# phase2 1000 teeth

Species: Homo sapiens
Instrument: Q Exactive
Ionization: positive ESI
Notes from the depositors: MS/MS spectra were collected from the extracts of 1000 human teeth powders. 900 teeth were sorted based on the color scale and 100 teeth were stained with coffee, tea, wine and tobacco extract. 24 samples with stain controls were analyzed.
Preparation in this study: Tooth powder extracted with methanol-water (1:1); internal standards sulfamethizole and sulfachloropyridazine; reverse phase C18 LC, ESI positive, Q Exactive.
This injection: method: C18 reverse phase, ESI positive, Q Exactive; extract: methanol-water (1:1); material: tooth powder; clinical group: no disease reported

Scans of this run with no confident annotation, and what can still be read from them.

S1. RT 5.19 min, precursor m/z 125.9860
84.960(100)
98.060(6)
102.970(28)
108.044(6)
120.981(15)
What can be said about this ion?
Reads as calcium adduct ion (CaC3H4NO2+). Confidence 0.65.

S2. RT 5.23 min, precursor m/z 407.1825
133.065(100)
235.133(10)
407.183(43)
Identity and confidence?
Tentative composition C23H28NaO5+. Class: Benzene and substituted derivatives. Confidence 0.76.
Peak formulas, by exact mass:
  m/z 407.183 precursor
  m/z 235.133 C14H19O3+
  m/z 133.065 C9H9O+

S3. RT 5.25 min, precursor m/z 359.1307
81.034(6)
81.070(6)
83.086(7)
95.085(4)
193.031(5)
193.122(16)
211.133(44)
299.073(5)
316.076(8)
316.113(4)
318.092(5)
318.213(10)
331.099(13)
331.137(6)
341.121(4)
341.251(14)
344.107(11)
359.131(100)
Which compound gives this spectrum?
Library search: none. Formula: undetermined. Precursor loses CO to 331.137, C2H4 to 331.099. Fragments with one fitting formula: 95.085 C7H11+, 83.086 C6H11+, 81.070 C6H9+, 81.034 C5H5O+.

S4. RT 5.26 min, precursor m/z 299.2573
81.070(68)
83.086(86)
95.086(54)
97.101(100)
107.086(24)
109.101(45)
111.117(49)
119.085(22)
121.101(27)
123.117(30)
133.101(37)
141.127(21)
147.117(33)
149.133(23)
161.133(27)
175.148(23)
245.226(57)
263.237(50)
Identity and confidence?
Likely formula C18H34O3 ([M+H]+, ion C18H35O3+). Confidence 0.80.
Candidates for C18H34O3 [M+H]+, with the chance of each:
  FA 18:1+1O, CCCCCCCCC1OC1CCCCCCCC(=O)O: 31%
  10-Oxooctadecanoic acid, CCCCCCCCC(=O)CCCCCCCCC(=O)O: 5%
  12-Oxooctadecanoic acid, CCCCCCC(=O)CCCCCCCCCCC(=O)O: 4%
  other: 60%
Peak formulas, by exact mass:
  m/z 263.237 C18H31O+ (loss of 2 H2O)
  m/z 245.226 C18H29+ (loss of 3 H2O)
  m/z 161.133 C12H17+
  m/z 149.133 C11H17+
  m/z 147.117 C11H15+
  m/z 141.127 C9H17O+
  m/z 133.101 C10H13+
  m/z 123.117 C9H15+
  m/z 121.101 C9H13+
  m/z 119.085 C9H11+
  m/z 111.117 C8H15+
  m/z 109.101 C8H13+
  m/z 107.086 C8H11+
  m/z 97.101 C7H13+
  m/z 95.086 C7H11+
  m/z 83.086 C6H11+
  m/z 81.070 C6H9+

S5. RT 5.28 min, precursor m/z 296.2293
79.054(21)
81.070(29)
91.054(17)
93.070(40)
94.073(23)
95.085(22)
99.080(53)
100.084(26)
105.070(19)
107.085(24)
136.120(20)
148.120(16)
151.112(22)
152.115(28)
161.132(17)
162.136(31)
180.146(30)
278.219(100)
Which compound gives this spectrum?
Composition C18H31O3+; not identified further. The selected precursor is its M+1 isotope peak.

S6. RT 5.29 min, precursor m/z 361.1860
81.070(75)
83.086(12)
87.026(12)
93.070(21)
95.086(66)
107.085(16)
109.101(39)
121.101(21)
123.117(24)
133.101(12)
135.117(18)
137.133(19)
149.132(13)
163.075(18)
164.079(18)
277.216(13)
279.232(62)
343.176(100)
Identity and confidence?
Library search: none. Formula candidates: C17H29O8+ (score 0.53, explains 77%); C18H25N4O4+ (score 0.40, explains 82%). Under C17H29O8+: fragments: 343.176 C17H27O7+, 163.075 C10H11O2+, 149.132 C11H17+, 137.133 C10H17+, 135.117 C10H15+, 133.101 C10H13+, 123.117 C9H15+, 121.101 C9H13+, 109.101 C8H13+, 107.085 C8H11+, 95.086 C7H11+, 93.070 C7H9+, 83.086 C6H11+, 81.070 C6H9+. Precursor loses H2O to 343.176.

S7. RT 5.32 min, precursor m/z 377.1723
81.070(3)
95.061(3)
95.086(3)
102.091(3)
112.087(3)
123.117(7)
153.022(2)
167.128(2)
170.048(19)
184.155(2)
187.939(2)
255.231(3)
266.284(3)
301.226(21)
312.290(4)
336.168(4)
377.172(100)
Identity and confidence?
Tentative composition C22H26NaO4+. This ion alone may not settle the call.

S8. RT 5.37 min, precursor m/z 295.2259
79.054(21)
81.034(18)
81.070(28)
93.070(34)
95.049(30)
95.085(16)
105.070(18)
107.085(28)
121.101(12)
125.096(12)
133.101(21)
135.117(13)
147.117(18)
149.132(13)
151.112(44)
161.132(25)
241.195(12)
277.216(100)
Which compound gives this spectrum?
A weak lead: FA 18:3;O, C18H30O3, [M+H]+. Confidence 0.55.
Peak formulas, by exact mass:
  m/z 277.216 C18H29O2+ (loss of H2O)
  m/z 241.195 C18H25+ (loss of 3 H2O)
  m/z 161.132 C12H17+
  m/z 151.112 C10H15O+
  m/z 149.132 C11H17+
  m/z 147.117 C11H15+
  m/z 135.117 C10H15+
  m/z 133.101 C10H13+
  m/z 125.096 C8H13O+
  m/z 121.101 C9H13+
  m/z 107.085 C8H11+
  m/z 105.070 C8H9+
  m/z 95.085 C7H11+
  m/z 95.049 C6H7O+
  m/z 93.070 C7H9+
  m/z 81.070 C6H9+
  m/z 81.034 C5H5O+
  m/z 79.054 C6H7+

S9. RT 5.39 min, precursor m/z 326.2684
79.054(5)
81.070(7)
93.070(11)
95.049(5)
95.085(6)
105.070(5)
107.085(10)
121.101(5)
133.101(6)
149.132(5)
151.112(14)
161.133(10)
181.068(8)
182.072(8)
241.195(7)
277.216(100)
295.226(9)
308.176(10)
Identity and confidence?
A weak lead: FA 18:3;O methyl ester, C19H32O3, [M+NH4]+. Confidence 0.57.
Peak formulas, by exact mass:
  m/z 295.226 C18H31O3+ (loss of CH5N)
  m/z 277.216 C18H29O2+ (loss of CH7NO)
  m/z 241.195 C18H25+ (loss of CH11NO3)
  m/z 161.133 C12H17+
  m/z 151.112 C10H15O+
  m/z 149.132 C11H17+
  m/z 133.101 C10H13+
  m/z 121.101 C9H13+
  m/z 107.085 C8H11+
  m/z 105.070 C8H9+
  m/z 95.085 C7H11+
  m/z 95.049 C6H7O+
  m/z 93.070 C7H9+
  m/z 81.070 C6H9+
  m/z 79.054 C6H7+

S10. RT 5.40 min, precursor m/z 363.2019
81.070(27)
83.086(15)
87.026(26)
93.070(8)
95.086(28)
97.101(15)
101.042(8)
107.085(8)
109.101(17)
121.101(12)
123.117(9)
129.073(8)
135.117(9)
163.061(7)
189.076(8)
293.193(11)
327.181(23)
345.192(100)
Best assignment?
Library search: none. Formula candidates: C17H31O8+ (score 0.56, explains 75%); C18H27N4O4+ (score 0.38, explains 75%). The first would be C17H30O8 as [M+H]+. Under C17H31O8+: fragment formulas: 345.192 C17H29O7+, 327.181 C17H27O6+, 189.076 C8H13O5+, 163.061 C6H11O5+, 135.117 C10H15+, 123.117 C9H15+, 121.101 C9H13+, 109.101 C8H13+, 107.085 C8H11+, 97.101 C7H13+, 95.086 C7H11+, 93.070 C7H9+, 83.086 C6H11+, 81.070 C6H9+. Precursor loses H2O to 345.192, 2 H2O to 327.181.

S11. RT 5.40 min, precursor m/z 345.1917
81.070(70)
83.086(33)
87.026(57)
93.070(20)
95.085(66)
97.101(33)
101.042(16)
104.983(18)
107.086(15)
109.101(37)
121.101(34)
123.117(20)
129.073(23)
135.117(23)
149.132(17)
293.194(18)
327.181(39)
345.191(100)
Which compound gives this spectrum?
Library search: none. Formula: undetermined. Precursor loses H2O to 327.181. Fragments with one fitting formula: 149.132 C11H17+, 135.117 C10H15+, 123.117 C9H15+, 121.101 C9H13+, 109.101 C8H13+, 107.086 C8H11+, 97.101 C7H13+, 95.085 C7H11+, 93.070 C7H9+, 83.086 C6H11+, 81.070 C6H9+.

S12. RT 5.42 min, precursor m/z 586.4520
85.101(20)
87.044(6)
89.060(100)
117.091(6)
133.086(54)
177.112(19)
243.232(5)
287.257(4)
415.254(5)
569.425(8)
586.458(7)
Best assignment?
Likely CCCCCCCCCCCOCCOCCOCCOCCOCCOCCOCCOCCOCCO or a close isomer (C29H60O10, [M+NH4]+). Class: Organooxygen compounds. Confidence 0.70.
Candidates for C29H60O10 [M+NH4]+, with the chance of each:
  CCCCCCCCCCCOCCOCCOCCOCCOCCOCCOCCOCCOCCO: 70%
  other: 30%
Peak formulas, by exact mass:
  m/z 586.458 precursor
  m/z 569.425 C29H61O10+ (loss of NH3)
  m/z 415.254 C18H39O10+
  m/z 287.257 C17H35O3+
  m/z 243.232 C15H31O2+
  m/z 177.112 C8H17O4+
  m/z 133.086 C6H13O3+
  m/z 117.091 C6H13O2+
  m/z 89.060 C4H9O2+
  m/z 87.044 C4H7O2+
  m/z 85.101 C6H13+

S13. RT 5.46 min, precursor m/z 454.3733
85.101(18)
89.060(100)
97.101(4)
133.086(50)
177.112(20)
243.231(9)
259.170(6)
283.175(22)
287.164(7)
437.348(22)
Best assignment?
[M+NH4]+ of C23H48O7; a weak lead is CCCCCCCCCCCOCCOCCOCCOCCOCCOCCO or something close to it. Class: Organooxygen compounds. Confidence 0.66.
Candidates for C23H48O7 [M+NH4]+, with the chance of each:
  CCCCCCCCCCCOCCOCCOCCOCCOCCOCCO: 66%
  other: 34%
Peak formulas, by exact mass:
  m/z 437.348 C23H49O7+ (loss of NH3)
  m/z 283.175 C12H27O7+
  m/z 243.231 C15H31O2+
  m/z 177.112 C8H17O4+
  m/z 133.086 C6H13O3+
  m/z 97.101 C7H13+
  m/z 89.060 C4H9O2+
  m/z 85.101 C6H13+

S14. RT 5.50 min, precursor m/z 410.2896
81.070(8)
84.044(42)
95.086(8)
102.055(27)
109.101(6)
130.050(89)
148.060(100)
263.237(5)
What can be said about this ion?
Likely formula C23H39NO5 ([M+H]+, ion C23H40NO5+). Class: Carboxylic acids and derivatives. Confidence 0.98.
Peak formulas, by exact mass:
  m/z 263.237 C18H31O+
  m/z 148.060 C5H10NO4+
  m/z 130.050 C5H8NO3+
  m/z 109.101 C8H13+
  m/z 102.055 C4H8NO2+
  m/z 95.086 C7H11+
  m/z 84.044 C4H6NO+
  m/z 81.070 C6H9+

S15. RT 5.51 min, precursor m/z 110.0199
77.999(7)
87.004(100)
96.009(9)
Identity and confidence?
Reads as magnesium adduct ion (MgC2H4N3O+). Confidence 0.92.

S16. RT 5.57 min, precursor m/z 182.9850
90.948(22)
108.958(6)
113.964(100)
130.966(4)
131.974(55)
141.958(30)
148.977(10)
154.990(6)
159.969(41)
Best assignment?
Reads as inorganic or metal-containing ion. Confidence 0.80.

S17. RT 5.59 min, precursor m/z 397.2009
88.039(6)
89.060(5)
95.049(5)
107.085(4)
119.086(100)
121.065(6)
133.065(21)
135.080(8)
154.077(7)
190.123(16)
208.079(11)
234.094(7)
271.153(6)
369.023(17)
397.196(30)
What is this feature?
Likely formula C24H28O5 ([M+H]+, ion C24H29O5+). Confidence 0.71.
Peak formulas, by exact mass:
  m/z 397.196 precursor
  m/z 271.153 C14H23O5+
  m/z 135.080 C9H11O+
  m/z 133.065 C9H9O+
  m/z 121.065 C8H9O+
  m/z 119.086 C9H11+
  m/z 107.085 C8H11+
  m/z 95.049 C6H7O+

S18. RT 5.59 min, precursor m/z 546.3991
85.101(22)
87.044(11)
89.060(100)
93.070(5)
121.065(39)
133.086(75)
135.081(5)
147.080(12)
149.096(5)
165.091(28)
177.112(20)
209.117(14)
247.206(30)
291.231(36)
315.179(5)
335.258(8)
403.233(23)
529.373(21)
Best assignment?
[M+NH4]+ of C29H52O8; a weak lead is CCCCCCCCCc1ccc(OCCOCCOCCOCCOCCOCCOCCO)cc1 or something close to it. Class: Benzene and substituted derivatives. Confidence 0.52.
Candidates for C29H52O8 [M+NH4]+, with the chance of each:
  CCCCCCCCCc1ccc(OCCOCCOCCOCCOCCOCCOCCO)cc1: 22%
  CCCCCCC(C)(C)c1ccc(OCCOCCOCCOCCOCCOCCOCCO)cc1: 18%
  other: 60%
Peak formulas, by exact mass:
  m/z 529.373 C29H53O8+ (loss of NH3)
  m/z 403.233 C20H35O8+
  m/z 315.179 C16H27O6+
  m/z 291.231 C19H31O2+
  m/z 247.206 C17H27O+
  m/z 209.117 C12H17O3+
  m/z 165.091 C10H13O2+
  m/z 149.096 C10H13O+
  m/z 147.080 C10H11O+
  m/z 135.081 C9H11O+
  m/z 121.065 C8H9O+
  m/z 93.070 C7H9+
  m/z 87.044 C4H7O2+
  m/z 85.101 C6H13+

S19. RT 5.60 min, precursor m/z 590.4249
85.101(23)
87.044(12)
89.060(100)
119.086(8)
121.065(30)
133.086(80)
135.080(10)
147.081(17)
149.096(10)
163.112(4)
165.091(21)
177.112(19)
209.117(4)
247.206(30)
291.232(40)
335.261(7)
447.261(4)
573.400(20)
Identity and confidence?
[M+NH4]+ of C31H56O9; a weak lead is CCCCCCCCCc1ccc(OCCOCCOCCOCCOCCOCCOCCOCCO)cc1 or something close to it. Class: Phenol ethers. Confidence 0.52.
Candidates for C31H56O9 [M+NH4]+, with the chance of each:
  CCCCCCCCCc1ccc(OCCOCCOCCOCCOCCOCCOCCOCCO)cc1: 30%
  CCCCCCC(C)(C)c1ccc(OCCOCCOCCOCCOCCOCCOCCOCCO)cc1: 20%
  other: 50%
Peak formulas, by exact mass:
  m/z 573.400 C31H57O9+ (loss of NH3)
  m/z 447.261 C22H39O9+
  m/z 291.232 C19H31O2+
  m/z 247.206 C17H27O+
  m/z 209.117 C12H17O3+
  m/z 165.091 C10H13O2+
  m/z 163.112 C11H15O+
  m/z 149.096 C10H13O+
  m/z 147.081 C10H11O+
  m/z 135.080 C9H11O+
  m/z 121.065 C8H9O+
  m/z 119.086 C9H11+
  m/z 87.044 C4H7O2+
  m/z 85.101 C6H13+

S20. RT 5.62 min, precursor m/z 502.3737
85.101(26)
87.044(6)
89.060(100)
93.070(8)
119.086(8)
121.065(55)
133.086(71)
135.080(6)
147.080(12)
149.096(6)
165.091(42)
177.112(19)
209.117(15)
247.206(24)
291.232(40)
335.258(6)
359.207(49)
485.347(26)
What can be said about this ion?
[M+NH4]+ of C27H48O7; a weak lead is CCCCCCCCCc1ccc(OCCOCCOCCOCCOCCOCCO)cc1 or something close to it. Class: Benzene and substituted derivatives. Confidence 0.51.
Candidates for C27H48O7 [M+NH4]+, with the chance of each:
  CCCCCCC(C)(C)c1ccc(OCCOCCOCCOCCOCCOCCO)cc1: 21%
  CCCCCCCCCc1ccc(OCCOCCOCCOCCOCCOCCO)cc1: 14%
  other: 65%
Peak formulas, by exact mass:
  m/z 485.347 C27H49O7+ (loss of NH3)
  m/z 359.207 C18H31O7+
  m/z 247.206 C17H27O+
  m/z 209.117 C12H17O3+
  m/z 165.091 C10H13O2+
  m/z 149.096 C10H13O+
  m/z 147.080 C10H11O+
  m/z 135.080 C9H11O+
  m/z 121.065 C8H9O+
  m/z 119.086 C9H11+
  m/z 93.070 C7H9+
  m/z 87.044 C4H7O2+
  m/z 85.101 C6H13+

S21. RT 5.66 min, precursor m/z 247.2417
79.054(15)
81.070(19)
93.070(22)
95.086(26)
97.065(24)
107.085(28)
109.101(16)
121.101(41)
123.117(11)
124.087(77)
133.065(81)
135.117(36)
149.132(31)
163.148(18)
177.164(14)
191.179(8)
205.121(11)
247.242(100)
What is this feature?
Composition C18H31+; not identified further. Confidence 1.00.
Candidates, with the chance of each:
  octadeca-7,9,12-trien-6-ol, CCCCCC=CCC=CC=CC(O)CCCCC as [M+H-H2O]+: 16%
  octadeca-9,12,15-trien-8-ol, CCC=CCC=CCC=CC(O)CCCCCCC as [M+H-H2O]+: 8%
  octadeca-3,6,9,12-tetraene, CCC=CCC=CCC=CCC=CCCCCC as [M+H]+: 6%
  other: 70%
Peak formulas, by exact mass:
  m/z 247.242 precursor
  m/z 191.179 C14H23+ (loss of C4H8)
  m/z 177.164 C13H21+ (loss of C5H10)
  m/z 163.148 C12H19+ (loss of C6H12)
  m/z 149.132 C11H17+ (loss of C7H14)
  m/z 135.117 C10H15+
  m/z 123.117 C9H15+
  m/z 121.101 C9H13+
  m/z 109.101 C8H13+
  m/z 107.085 C8H11+
  m/z 95.086 C7H11+
  m/z 93.070 C7H9+
  m/z 81.070 C6H9+
  m/z 79.054 C6H7+

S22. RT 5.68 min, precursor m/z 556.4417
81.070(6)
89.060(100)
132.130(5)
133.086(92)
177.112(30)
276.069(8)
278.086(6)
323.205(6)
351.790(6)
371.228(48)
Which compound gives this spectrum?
Likely Octaethylene glycol monododecyl ether, CCCCCCCCCCCCOCCOCCOCCOCCOCCOCCOCCOCCO or a close isomer (C28H58O9, [M+NH4]+). Class: Organooxygen compounds. Confidence 0.75.
Candidates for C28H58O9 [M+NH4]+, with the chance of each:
  Octaethylene glycol monododecyl ether, CCCCCCCCCCCCOCCOCCOCCOCCOCCOCCOCCOCCO: 75%
  other: 25%
Peak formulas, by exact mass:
  m/z 371.228 C16H35O9+
  m/z 177.112 C8H17O4+
  m/z 133.086 C6H13O3+
  m/z 89.060 C4H9O2+
  m/z 81.070 C6H9+

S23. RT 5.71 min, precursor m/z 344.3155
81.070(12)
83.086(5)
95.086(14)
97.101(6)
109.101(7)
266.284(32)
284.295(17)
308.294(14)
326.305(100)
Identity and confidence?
Probably Cer 20:0;O2, C20H41NO3, as [M+H]+. Confidence 0.88.
Peak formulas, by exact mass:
  m/z 326.305 C20H40NO2+ (loss of H2O)
  m/z 308.294 C20H38NO+ (loss of 2 H2O)
  m/z 284.295 C18H38NO+ (loss of C2H4O2)
  m/z 266.284 C18H36N+ (loss of C2H6O3)
  m/z 109.101 C8H13+
  m/z 97.101 C7H13+
  m/z 95.086 C7H11+
  m/z 83.086 C6H11+
  m/z 81.070 C6H9+

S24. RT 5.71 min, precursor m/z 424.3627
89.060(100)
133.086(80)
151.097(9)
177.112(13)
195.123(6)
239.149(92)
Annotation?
Likely Laureth-5, CCCCCCCCCCCCOCCOCCOCCOCCOCCO or a close isomer (C22H46O6, [M+NH4]+). Class: Organooxygen compounds. Confidence 0.78.
Candidates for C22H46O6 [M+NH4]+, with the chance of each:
  Laureth-5, CCCCCCCCCCCCOCCOCCOCCOCCOCCO: 49%
  CCCCCCCCCCC(C)OCCOCCOCCOCCOCCO: 17%
  CCCCCCCCCC(CC)OCCOCCOCCOCCOCCO: 9%
  CCCCCCCC(CCCC)OCCOCCOCCOCCOCCO: 4%
  other: 21%
Peak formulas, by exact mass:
  m/z 239.149 C10H23O6+
  m/z 195.123 C8H19O5+
  m/z 151.097 C6H15O4+

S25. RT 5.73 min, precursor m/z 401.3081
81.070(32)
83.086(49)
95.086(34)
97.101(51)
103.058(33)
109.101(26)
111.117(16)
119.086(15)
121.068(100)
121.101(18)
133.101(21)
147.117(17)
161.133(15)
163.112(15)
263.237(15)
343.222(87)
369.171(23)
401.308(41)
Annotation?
Tentative composition C22H42NO5+. The selected precursor is its M+1 isotope peak. Confidence 0.61.
